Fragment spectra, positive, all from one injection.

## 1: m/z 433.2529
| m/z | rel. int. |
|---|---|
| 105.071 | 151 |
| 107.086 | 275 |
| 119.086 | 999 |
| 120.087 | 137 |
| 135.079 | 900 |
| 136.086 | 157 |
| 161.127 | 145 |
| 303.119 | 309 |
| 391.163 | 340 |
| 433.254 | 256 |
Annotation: Small ions: 136.086 C7H10N3+. Retention time: 5.9 min.

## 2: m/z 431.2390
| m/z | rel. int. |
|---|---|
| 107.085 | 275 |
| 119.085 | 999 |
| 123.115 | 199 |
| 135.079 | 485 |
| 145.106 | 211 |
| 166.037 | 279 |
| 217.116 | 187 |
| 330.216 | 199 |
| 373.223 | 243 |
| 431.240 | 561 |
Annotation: Small ions: 119.085 C9H11+, 107.085 C8H11+. Retention time: 5.8 min.

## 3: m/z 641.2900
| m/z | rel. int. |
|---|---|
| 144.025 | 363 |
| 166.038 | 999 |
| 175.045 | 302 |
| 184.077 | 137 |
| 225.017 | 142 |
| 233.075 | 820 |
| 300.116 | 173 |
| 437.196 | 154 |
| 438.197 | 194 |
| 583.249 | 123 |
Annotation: Unassigned. Retention time: 5.6 min.

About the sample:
Source: Homo sapiens
MS platform: maXis
Preparation in this study: C18 reversed-phase LC-MS/MS, positive polarity, maXis instrument.
Run details: material: stool; method: C18 LC-MS/MS, positive mode, maXis; clinical group: inflammatory bowel disease
Project: IBD Biobank Stool Samples - C18-LC-MS/MS Positive Polarity
Tags: Human, IBD, Stool
